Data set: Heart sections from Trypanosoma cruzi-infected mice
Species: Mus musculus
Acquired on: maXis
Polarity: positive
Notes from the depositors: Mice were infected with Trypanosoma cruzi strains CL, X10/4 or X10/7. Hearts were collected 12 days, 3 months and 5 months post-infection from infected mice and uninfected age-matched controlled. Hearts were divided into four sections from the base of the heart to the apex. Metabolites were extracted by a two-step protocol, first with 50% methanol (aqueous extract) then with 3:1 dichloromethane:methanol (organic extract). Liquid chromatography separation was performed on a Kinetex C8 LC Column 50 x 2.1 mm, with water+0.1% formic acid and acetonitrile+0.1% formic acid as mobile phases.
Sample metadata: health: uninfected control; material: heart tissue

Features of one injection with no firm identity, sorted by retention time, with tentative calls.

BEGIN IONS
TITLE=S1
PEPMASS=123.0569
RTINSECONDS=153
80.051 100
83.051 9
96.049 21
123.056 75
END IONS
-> Tentatively Nicotinamide, NC(=O)c1cccnc1 (C6H6N2O, [M+H]+). This scan alone may not settle the call.
Fragment ions: 123.056 precursor | 83.051 C5H7O+ (CN2 lost) | 80.051 C5H6N+ (HNCO lost)
Possible structures for C6H6N2O [M+H]+ (probability): Nicotinamide, NC(=O)c1cccnc1 (0.60) | Isonicotinamide, NC(=O)c1ccncc1 (0.05) | not listed (0.35)

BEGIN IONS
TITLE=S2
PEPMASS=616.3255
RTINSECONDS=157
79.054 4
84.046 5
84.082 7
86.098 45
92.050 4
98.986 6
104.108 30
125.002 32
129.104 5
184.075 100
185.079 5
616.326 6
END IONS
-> A weak lead: LPC 22:6;O3, C30H50NO10P, [M+H]+.
Fragment ions: 616.326 precursor | 184.075 C5H15NO4P+ | 125.002 C2H6O4P+ | 104.108 C5H14NO+ | 98.986 H4O4P+ | 92.050 C6H6N+ | 86.098 C5H12N+ | 84.082 C5H10N+ | 84.046 C4H6NO+ | 79.054 C6H7+

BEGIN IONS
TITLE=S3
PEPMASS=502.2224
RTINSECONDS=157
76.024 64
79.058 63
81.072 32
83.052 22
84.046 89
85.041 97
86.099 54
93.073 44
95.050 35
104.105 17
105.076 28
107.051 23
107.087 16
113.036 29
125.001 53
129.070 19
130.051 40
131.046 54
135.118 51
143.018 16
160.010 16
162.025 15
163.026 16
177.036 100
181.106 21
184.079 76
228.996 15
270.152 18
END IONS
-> Best ion formula, uncertain: C22H36N3O8S+. Likely class: Carboxylic acids and derivatives. This scan alone may not settle the call.
Fragment ions: 181.106 C11H17S+ | 163.026 C5H7O6+ | 160.010 CH6NO8+ | 143.018 C6H7O2S+ | 135.118 C10H15+ | 131.046 C4H7N2O3+ | 130.051 C5H8NO3+ | 129.070 C10H9+ | 113.036 C4H5N2O2+ | 107.087 C8H11+ | 107.051 C7H7O+ | 105.076 C5H13S+ | 95.050 C6H7O+ | 86.099 C5H12N+ | 85.041 C3H5N2O+ | 84.046 C4H6NO+ | 83.052 C5H7O+ | 81.072 C6H9+ | 76.024 C2H6NS+

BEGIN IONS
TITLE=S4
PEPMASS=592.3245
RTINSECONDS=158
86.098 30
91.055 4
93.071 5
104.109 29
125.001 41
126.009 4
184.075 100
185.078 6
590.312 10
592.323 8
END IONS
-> [M+H]+ of C28H50NO10P; a weak lead is 2-(prostaglandin H2)-glycero-3-phosphocholine, CCCCCC(O)C=CC1C2CC(OO2)C1CC=CCCCC(=O)OC(CO)COP(=O)([O-])OCC[N+](C)(C)C or something close to it.
Fragment ions: 592.323 precursor | 125.001 C2H6O4P+ | 104.109 C5H14NO+ | 93.071 C7H9+ | 91.055 C7H7+ | 86.098 C5H12N+
Possible structures for C28H50NO10P [M+H]+ (probability): 2-(prostaglandin H2)-glycero-3-phosphocholine, CCCCCC(O)C=CC1C2CC(OO2)C1CC=CCCCC(=O)OC(CO)COP(=O)([O-])OCC[N+](C)(C)C (0.16) | 2-(prostaglandin E2)-glycero-3-phosphocholine, CCCCCC(O)C=CC1C(O)CC(=O)C1CC=CCCCC(=O)OC(CO)COP(=O)([O-])OCC[N+](C)(C)C (0.12) | not listed (0.72)

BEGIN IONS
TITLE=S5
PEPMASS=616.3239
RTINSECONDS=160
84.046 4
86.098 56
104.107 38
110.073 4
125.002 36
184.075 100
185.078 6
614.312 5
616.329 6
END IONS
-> A weak lead: LPC 22:6;O3, C30H50NO10P, [M+H]+.
Fragment ions: 616.329 precursor | 184.075 C5H15NO4P+ | 125.002 C2H6O4P+ | 104.107 C5H14NO+ | 86.098 C5H12N+ | 84.046 C4H6NO+

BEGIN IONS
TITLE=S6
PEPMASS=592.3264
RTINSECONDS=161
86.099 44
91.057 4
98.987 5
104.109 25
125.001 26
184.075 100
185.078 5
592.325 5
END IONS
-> [M+H]+ of C28H50NO10P; a weak lead is 2-(prostaglandin H2)-glycero-3-phosphocholine, CCCCCC(O)C=CC1C2CC(OO2)C1CC=CCCCC(=O)OC(CO)COP(=O)([O-])OCC[N+](C)(C)C or something close to it.
Fragment ions: 592.325 precursor | 184.075 C5H15NO4P+ | 125.001 C2H6O4P+ | 104.109 C5H14NO+ | 91.057 C7H7+ | 86.099 C5H12N+
Possible structures for C28H50NO10P [M+H]+ (probability): 2-(prostaglandin H2)-glycero-3-phosphocholine, CCCCCC(O)C=CC1C2CC(OO2)C1CC=CCCCC(=O)OC(CO)COP(=O)([O-])OCC[N+](C)(C)C (0.16) | 2-(prostaglandin E2)-glycero-3-phosphocholine, CCCCCC(O)C=CC1C(O)CC(=O)C1CC=CCCCC(=O)OC(CO)COP(=O)([O-])OCC[N+](C)(C)C (0.12) | not listed (0.72)

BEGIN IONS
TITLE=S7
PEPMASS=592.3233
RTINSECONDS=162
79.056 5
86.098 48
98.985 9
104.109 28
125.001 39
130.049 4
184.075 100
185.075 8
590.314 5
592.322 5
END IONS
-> [M+H]+ of C28H50NO10P; a weak lead is 2-(prostaglandin H2)-glycero-3-phosphocholine, CCCCCC(O)C=CC1C2CC(OO2)C1CC=CCCCC(=O)OC(CO)COP(=O)([O-])OCC[N+](C)(C)C or something close to it. Likely class: Fatty Acyls.
Fragment ions: 184.075 C5H15NO4P+ | 130.049 C5H8NO3+ | 125.001 C2H6O4P+ | 104.109 C5H14NO+ | 98.985 H4O4P+ | 86.098 C5H12N+ | 79.056 C6H7+
Possible structures for C28H50NO10P [M+H]+ (probability): 2-(prostaglandin H2)-glycero-3-phosphocholine, CCCCCC(O)C=CC1C2CC(OO2)C1CC=CCCCC(=O)OC(CO)COP(=O)([O-])OCC[N+](C)(C)C (0.16) | 2-(prostaglandin E2)-glycero-3-phosphocholine, CCCCCC(O)C=CC1C(O)CC(=O)C1CC=CCCCC(=O)OC(CO)COP(=O)([O-])OCC[N+](C)(C)C (0.12) | not listed (0.72)

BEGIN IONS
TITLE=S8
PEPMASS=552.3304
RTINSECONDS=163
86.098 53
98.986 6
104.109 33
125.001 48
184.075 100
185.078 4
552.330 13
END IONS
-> A weak lead: PC 18:1;O, C26H50NO9P, [M+H]+.
Fragment ions: 552.330 precursor | 184.075 C5H15NO4P+ | 125.001 C2H6O4P+ | 104.109 C5H14NO+ | 98.986 H4O4P+ | 86.098 C5H12N+

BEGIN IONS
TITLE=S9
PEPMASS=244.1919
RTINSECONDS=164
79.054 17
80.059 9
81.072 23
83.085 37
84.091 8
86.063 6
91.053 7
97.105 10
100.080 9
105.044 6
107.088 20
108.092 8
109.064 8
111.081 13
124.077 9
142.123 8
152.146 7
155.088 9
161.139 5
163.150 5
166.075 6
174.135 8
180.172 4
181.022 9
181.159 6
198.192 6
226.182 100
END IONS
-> [M+H]+ of C13H25NO3; a weak lead is N-Undecanoylglycine, CCCCCCCCCCC(=O)NCC(=O)O or something close to it.
Fragment ions: 226.182 C13H24NO2+ (H2O lost) | 181.159 C12H21O+ (CH5NO2 lost) | 163.150 C12H19+ (CH7NO3 lost) | 152.146 C10H18N+ (C3H8O3 lost) | 142.123 C8H16NO+ | 124.077 C7H10NO+ | 111.081 C7H11O+ | 109.064 C7H9O+ | 107.088 C8H11+ | 91.053 C7H7+ | 83.085 C6H11+ | 81.072 C6H9+ | 79.054 C6H7+
Possible structures for C13H25NO3 [M+H]+ (probability): N-Undecanoylglycine, CCCCCCCCCCC(=O)NCC(=O)O (0.45) | not listed (0.55)

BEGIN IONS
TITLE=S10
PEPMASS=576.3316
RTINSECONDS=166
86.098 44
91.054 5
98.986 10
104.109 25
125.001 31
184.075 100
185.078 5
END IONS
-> C28H51NO9P+; most likely C28H50NO9P as [M+H]+. No structure assigned.
Fragment ions: 125.001 C2H6O4P+ | 104.109 C5H14NO+ | 98.986 H4O4P+ | 91.054 C7H7+ | 86.098 C5H12N+

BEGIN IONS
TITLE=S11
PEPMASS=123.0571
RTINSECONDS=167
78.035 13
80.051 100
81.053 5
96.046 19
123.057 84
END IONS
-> Tentatively Nicotinamide, NC(=O)c1cccnc1 (C6H6N2O, [M+H]+). This scan alone may not settle the call.
Fragment ions: 123.057 precursor | 96.046 C5H6NO+ (HCN lost) | 80.051 C5H6N+ (HNCO lost) | 78.035 C5H4N+ (CH3NO lost)
Possible structures for C6H6N2O [M+H]+ (probability): Nicotinamide, NC(=O)c1cccnc1 (0.52) | not listed (0.48)

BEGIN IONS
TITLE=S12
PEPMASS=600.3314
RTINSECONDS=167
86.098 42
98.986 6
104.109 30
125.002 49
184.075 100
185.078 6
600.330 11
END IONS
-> C30H51NO9P+; most likely C30H50NO9P as [M+H]+. No structure assigned. Likely class: Glycerophospholipids.
Fragment ions: 600.330 precursor | 125.002 C2H6O4P+ | 104.109 C5H14NO+ | 98.986 H4O4P+ | 86.098 C5H12N+

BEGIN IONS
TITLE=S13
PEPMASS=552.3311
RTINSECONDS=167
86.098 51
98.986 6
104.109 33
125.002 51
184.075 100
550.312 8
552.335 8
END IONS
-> A weak lead: PC 18:1;O, C26H50NO9P, [M+H]+.
Fragment ions: 552.335 precursor | 125.002 C2H6O4P+ | 104.109 C5H14NO+ | 98.986 H4O4P+ | 86.098 C5H12N+

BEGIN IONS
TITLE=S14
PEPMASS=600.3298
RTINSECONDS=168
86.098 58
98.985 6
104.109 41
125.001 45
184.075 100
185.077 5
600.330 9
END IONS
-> C30H51NO9P+; most likely C30H50NO9P as [M+H]+. No structure assigned.
Fragment ions: 600.330 precursor | 184.075 C5H15NO4P+ | 125.001 C2H6O4P+ | 104.109 C5H14NO+ | 98.985 H4O4P+ | 86.098 C5H12N+

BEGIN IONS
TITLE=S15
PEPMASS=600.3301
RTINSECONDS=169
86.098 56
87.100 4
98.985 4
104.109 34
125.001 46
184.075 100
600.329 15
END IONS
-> C30H51NO9P+; most likely C30H50NO9P as [M+H]+. No structure assigned. Likely class: Glycerophospholipids.
Fragment ions: 600.329 precursor | 184.075 C5H15NO4P+ | 125.001 C2H6O4P+ | 104.109 C5H14NO+ | 98.985 H4O4P+ | 86.098 C5H12N+

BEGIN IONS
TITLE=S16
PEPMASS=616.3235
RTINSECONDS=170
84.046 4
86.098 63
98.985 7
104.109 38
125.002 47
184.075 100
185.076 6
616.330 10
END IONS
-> A weak lead: LPC 22:6;O3, C30H50NO10P, [M+H]+.
Fragment ions: 616.330 precursor | 184.075 C5H15NO4P+ | 125.002 C2H6O4P+ | 104.109 C5H14NO+ | 98.985 H4O4P+ | 86.098 C5H12N+ | 84.046 C4H6NO+

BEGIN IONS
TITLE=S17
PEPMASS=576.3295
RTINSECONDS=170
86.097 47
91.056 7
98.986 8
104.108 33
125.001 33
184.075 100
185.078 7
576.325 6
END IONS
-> C28H51NO9P+; most likely C28H50NO9P as [M+H]+. No structure assigned.
Fragment ions: 184.075 C5H15NO4P+ | 125.001 C2H6O4P+ | 104.108 C5H14NO+ | 98.986 H4O4P+ | 91.056 C7H7+ | 86.097 C5H12N+

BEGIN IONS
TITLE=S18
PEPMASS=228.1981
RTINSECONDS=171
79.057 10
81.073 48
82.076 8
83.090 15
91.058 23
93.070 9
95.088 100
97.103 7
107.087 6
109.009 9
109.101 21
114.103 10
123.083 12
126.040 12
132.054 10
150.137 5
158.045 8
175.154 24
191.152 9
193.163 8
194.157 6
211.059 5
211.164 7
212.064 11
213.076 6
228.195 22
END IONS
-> Best ion formula, uncertain: C13H26NO2+. Much of the strong signal is not assigned to this ion.

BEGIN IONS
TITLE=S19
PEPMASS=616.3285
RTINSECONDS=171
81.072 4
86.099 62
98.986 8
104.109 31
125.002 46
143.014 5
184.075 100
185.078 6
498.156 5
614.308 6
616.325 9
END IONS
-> C30H51NO10P+; most likely C30H50NO10P as [M+H]+. No structure assigned. Likely class: Glycerophospholipids.
Fragment ions: 616.325 precursor | 125.002 C2H6O4P+ | 104.109 C5H14NO+ | 98.986 H4O4P+ | 86.099 C5H12N+ | 81.072 C6H9+
Possible structures for C30H50NO10P [M+H]+ (probability): CCCCCC(O)C=CC1C(=O)C=CC1CC=CCCCC(=O)OC(COC(C)=O)COP(=O)([O-])OCC[N+](C)(C)C (0.06) | CCCCCC(O)C=CC1C(=O)C=CC1CC=CCCCC(=O)OCC(COP(=O)([O-])OCC[N+](C)(C)C)OC(C)=O (0.06) | not listed (0.88)
